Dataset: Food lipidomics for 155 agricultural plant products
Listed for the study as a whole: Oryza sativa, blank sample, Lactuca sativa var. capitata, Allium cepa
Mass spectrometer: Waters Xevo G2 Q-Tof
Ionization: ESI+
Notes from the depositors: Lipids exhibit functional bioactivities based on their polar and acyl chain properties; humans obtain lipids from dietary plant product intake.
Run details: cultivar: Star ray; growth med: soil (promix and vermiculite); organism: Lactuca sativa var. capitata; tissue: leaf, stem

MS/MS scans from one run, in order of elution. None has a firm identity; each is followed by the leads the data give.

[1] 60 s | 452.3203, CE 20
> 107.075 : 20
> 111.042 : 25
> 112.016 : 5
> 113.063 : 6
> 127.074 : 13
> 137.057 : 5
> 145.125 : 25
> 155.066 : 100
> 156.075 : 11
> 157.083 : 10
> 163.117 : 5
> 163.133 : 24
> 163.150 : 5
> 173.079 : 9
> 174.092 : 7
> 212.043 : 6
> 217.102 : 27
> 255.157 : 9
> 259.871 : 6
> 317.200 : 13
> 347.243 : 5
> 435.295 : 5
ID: The ion is C22H46NO8+. This scan alone may not settle the call. Some main peaks are unassigned, so the spectrum may be mixed.

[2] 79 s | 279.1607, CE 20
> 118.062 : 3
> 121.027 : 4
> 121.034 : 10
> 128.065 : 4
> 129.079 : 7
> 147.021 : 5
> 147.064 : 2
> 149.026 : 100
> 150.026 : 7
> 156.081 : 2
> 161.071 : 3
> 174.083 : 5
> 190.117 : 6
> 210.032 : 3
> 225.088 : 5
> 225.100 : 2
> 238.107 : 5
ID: Ion C16H23O4+, likely [M+H]+ of C16H22O4; structure open. Some main peaks are unassigned, so the spectrum may be mixed.

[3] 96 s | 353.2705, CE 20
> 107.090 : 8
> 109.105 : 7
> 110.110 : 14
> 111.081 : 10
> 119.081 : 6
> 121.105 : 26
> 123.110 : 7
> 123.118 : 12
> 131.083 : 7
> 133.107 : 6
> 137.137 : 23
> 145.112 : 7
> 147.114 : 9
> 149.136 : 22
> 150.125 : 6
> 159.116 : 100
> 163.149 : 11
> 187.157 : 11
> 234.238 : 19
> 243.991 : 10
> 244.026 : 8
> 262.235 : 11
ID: The ion is C21H37O4+. This scan alone may not settle the call. Estimated probability 0.96.
Peak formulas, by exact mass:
163.149 = C12H19+
159.116 = C12H15+
123.118 = C9H15+
111.081 = C7H11O+

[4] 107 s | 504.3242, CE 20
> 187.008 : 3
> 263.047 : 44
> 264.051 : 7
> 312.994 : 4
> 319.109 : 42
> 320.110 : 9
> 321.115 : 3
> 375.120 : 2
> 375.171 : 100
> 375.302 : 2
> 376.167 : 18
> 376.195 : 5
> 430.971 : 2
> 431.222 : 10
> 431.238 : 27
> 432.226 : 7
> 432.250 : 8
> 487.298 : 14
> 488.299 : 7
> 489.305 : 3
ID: Tentatively CC(C)(C)c1cc2c(c(C(C)(C)C)c1)OP(=O)(O)Oc1c(cc(C(C)(C)C)cc1C(C)(C)C)C2 (C29H43O4P, [M+NH4]+). Estimated probability 0.60.
Candidates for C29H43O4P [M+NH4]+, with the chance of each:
CC(C)(C)c1cc2c(c(C(C)(C)C)c1)OP(=O)(O)Oc1c(cc(C(C)(C)C)cc1C(C)(C)C)C2 60%
something else 40%
Peak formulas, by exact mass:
487.298 = C29H44O4P+
432.226 = C24H35NO4P+
431.238 = C25H36O4P+
376.167 = C20H27NO4P+
375.171 = C21H28O4P+
319.109 = C17H20O4P+

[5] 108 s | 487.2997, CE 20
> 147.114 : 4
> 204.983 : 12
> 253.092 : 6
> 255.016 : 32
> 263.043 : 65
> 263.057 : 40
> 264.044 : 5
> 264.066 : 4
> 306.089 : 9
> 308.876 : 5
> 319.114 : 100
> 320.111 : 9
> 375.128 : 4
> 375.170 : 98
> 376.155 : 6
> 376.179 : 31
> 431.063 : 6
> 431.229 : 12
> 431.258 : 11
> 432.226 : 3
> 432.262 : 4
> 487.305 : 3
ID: Best ion formula, uncertain: C29H44O4P+. This ion alone may not settle the call. Some main peaks are unassigned, so the spectrum may be mixed.

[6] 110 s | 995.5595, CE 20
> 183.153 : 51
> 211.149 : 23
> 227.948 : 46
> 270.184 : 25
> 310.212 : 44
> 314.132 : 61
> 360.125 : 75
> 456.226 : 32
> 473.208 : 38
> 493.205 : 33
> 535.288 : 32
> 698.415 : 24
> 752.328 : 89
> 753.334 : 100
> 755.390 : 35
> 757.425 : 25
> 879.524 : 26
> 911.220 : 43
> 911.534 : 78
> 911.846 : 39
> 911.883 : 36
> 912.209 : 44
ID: Likely multiply charged ion. This ion alone may not settle the call. Estimated probability 0.90. The spectrum may be mixed.

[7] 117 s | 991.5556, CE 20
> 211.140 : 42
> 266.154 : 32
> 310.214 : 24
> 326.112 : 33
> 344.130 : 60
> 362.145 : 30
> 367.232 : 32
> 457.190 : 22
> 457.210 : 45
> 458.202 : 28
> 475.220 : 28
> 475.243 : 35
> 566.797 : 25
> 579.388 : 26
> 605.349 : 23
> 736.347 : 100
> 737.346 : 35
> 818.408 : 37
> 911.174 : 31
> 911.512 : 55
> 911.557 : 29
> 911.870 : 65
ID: Likely multiply charged ion. This ion alone may not settle the call. Estimated probability 0.90. The spectrum may be mixed.

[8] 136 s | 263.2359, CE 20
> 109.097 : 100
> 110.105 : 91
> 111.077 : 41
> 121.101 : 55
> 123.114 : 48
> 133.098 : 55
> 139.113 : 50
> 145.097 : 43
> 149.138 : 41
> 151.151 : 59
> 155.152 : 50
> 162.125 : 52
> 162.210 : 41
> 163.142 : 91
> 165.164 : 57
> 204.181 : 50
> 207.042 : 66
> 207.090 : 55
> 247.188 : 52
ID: Best ion formula, uncertain: C18H31O+. This scan alone may not settle the call. Some main peaks are unassigned, so the spectrum may be mixed.

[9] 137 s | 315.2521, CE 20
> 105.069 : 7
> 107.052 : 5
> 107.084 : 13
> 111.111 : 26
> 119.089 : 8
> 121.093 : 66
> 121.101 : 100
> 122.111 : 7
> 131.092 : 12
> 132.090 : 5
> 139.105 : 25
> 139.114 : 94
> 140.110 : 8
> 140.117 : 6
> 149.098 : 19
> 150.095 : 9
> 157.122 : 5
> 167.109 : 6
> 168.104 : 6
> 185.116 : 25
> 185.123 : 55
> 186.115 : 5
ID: Tentatively Dibutyl sebacate, CCCCOC(=O)CCCCCCCCC(=O)OCCCC (C18H34O4, [M+H]+). Some main peaks are unassigned, so the spectrum may be mixed.

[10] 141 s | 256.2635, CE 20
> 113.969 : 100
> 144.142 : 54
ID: Best ion formula, uncertain: C16H34NO+. This scan alone may not settle the call.

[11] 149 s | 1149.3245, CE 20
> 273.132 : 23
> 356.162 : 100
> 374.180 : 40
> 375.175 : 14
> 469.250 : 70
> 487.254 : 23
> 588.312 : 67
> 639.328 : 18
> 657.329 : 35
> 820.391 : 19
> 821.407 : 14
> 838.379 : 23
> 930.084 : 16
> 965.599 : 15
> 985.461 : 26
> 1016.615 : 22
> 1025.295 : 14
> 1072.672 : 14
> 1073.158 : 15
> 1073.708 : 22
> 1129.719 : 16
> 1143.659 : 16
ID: Likely multiply charged ion. This ion alone may not settle the call. Estimated probability 0.90. The spectrum may be mixed.

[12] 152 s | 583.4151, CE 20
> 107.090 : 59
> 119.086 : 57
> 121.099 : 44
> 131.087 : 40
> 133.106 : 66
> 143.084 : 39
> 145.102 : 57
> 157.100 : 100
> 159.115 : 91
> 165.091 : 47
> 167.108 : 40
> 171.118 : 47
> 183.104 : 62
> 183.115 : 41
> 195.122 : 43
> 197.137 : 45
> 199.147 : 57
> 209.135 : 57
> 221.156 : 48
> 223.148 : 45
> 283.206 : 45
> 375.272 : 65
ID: Best ion formula, uncertain: C40H55O3+. Estimated probability 0.86.
Candidates, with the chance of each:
violaxanthin, CC(C=CC=C(C)C=CC12OC1(C)CC(O)CC2(C)C)=CC=CC=C(C)C=CC=C(C)C=CC12OC1(C)CC(O)CC2(C)C as [M+H-H2O]+ 25%
Adonixanthin, CC(C=CC=C(C)C=CC1=C(C)CC(O)CC1(C)C)=CC=CC=C(C)C=CC=C(C)C=CC1=C(C)C(=O)C(O)CC1(C)C as [M+H]+ 5%
something else 70%
Peak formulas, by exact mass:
375.272 = C27H35O+
283.206 = C20H27O+
223.148 = C17H19+
221.156 = C14H21O2+
209.135 = C16H17+
199.147 = C15H19+
171.118 = C13H15+
167.108 = C10H15O2+
165.091 = C10H13O2+
159.115 = C12H15+
157.100 = C12H13+
145.102 = C11H13+
143.084 = C11H11+
121.099 = C9H13+
119.086 = C9H11+

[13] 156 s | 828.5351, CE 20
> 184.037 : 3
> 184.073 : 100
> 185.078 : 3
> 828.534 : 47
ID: Tentatively CCCCCC=CCC1C(=CC2OC2CCCC(=O)OC(COC(=O)CCCCCCCCCCCCCCC)COP(=O)([O-])OCC[N+](C)(C)C)C(=O)CC1O or a related isomer (C44H78NO11P, [M+H]+). Likely class: Glycerophospholipids. Estimated probability 0.50.
Candidates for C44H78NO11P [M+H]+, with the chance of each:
CCCCCC=CCC1C(=CC2OC2CCCC(=O)OC(COC(=O)CCCCCCCCCCCCCCC)COP(=O)([O-])OCC[N+](C)(C)C)C(=O)CC1O 41%
CCCCCCC=CCCCCCCCC(=O)OCC(COP(=O)([O-])OCC[N+](C)(C)C)OC(=O)CCCC=CCC1C(=O)CC(O)C1C=CC(O)CCCCC 3%
something else 56%
Peak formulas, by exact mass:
828.534 = precursor
184.073 = C5H15NO4P+

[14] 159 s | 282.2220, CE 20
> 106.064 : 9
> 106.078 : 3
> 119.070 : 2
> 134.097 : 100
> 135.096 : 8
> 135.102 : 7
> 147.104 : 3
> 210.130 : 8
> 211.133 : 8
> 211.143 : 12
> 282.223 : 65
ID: Tentatively N-phenyl-4-(2,4,4-trimethylpentan-2-yl)aniline, CC(C)(C)CC(C)(C)c1ccc(Nc2ccccc2)cc1 (C20H27N, [M+H]+). Likely class: Benzene and substituted derivatives. Estimated probability 0.56.
Candidates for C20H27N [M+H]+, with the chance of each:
N-phenyl-4-(2,4,4-trimethylpentan-2-yl)aniline, CC(C)(C)CC(C)(C)c1ccc(Nc2ccccc2)cc1 56%
DBDPA, CC(C)(C)c1ccc(Nc2ccc(C(C)(C)C)cc2)cc1 10%
4-(2-methylheptan-2-yl)-N-phenylaniline, CCCCCC(C)(C)c1ccc(Nc2ccccc2)cc1 6%
something else 28%
Peak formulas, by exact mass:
282.223 = precursor
210.130 = C15H16N+
134.097 = C9H12N+
106.064 = C7H8N+

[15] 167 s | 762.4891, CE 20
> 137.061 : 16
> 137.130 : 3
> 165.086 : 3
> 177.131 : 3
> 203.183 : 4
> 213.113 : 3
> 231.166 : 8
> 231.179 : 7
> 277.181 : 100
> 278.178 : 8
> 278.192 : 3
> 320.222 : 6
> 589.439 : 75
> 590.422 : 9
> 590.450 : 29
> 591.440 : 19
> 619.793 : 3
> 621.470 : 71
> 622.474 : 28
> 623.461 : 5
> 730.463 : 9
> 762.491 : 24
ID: A weak lead: PE 34:3;O3, C39H72NO11P, [M+H]+. Estimated probability 0.57.
Peak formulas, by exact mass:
762.491 = precursor
730.463 = C38H69NO10P+
621.470 = C37H65O7+
591.440 = C32H64O7P+
590.450 = C32H65NO6P+
589.439 = C36H62O4P+
320.222 = C19H30NO3+
277.181 = C17H25O3+
137.061 = C8H9O2+

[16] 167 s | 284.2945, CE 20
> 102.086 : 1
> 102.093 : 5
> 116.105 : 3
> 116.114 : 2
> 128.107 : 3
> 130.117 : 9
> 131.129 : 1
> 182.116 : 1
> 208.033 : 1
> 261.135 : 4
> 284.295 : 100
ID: Best ion formula, uncertain: C18H38NO+.

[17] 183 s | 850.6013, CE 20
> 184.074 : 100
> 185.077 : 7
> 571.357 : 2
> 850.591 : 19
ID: Ion C48H85NO9P+, likely [M+H]+ of C48H84NO9P; structure open. Likely class: Glycerophospholipids. This scan alone may not settle the call. Estimated probability 0.83.

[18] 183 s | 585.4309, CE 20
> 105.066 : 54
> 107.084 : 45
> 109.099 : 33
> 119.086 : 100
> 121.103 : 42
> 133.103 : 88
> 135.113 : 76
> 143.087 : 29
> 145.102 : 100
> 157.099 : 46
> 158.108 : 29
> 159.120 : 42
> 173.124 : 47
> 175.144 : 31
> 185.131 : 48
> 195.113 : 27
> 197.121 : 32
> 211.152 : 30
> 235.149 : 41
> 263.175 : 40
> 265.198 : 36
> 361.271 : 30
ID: The ion is C40H57O3+. Some main peaks are unassigned, so the spectrum may be mixed.

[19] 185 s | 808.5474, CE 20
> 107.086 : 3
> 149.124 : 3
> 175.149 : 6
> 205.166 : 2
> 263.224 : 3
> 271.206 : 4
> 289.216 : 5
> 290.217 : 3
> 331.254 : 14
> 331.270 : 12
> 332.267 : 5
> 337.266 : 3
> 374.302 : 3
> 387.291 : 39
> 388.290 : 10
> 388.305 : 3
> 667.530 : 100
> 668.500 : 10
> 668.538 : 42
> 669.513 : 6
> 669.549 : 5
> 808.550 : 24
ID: Likely the lipid PE 40:6;O (C45H78NO9P, [M+H]+). Estimated probability 0.79.
Peak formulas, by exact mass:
808.550 = precursor
669.549 = C43H73O5+
668.538 = C39H75NO5P+
668.500 = C38H71NO6P+
667.530 = C43H71O5+
387.291 = C25H39O3+
289.216 = C19H29O2+
175.149 = C13H19+

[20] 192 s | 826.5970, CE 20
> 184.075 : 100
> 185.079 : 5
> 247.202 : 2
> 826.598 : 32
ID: Best ion formula, uncertain: C46H85NO9P+. Estimated probability 0.62.

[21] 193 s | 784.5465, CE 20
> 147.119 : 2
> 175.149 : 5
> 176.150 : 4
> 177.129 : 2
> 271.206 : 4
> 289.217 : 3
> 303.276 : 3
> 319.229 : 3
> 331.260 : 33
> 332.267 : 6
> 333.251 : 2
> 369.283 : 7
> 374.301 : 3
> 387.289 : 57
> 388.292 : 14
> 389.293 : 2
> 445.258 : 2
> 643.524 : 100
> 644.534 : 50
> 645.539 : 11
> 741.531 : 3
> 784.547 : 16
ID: Ion C43H79NO9P+, likely [M+H]+ of C43H78NO9P; structure open. Estimated probability 0.81.
Peak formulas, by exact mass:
784.547 = precursor
644.534 = C37H75NO5P+
387.289 = C25H39O3+
331.260 = C22H35O2+
175.149 = C13H19+

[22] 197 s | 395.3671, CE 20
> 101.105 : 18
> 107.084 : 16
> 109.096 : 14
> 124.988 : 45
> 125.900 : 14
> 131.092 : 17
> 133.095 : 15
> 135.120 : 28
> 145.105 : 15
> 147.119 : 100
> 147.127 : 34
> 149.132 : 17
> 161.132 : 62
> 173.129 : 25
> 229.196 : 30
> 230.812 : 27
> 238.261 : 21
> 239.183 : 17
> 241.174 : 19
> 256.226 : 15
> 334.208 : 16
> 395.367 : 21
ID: The ion is C29H47+. This scan alone may not settle the call. Some main peaks are unassigned, so the spectrum may be mixed.
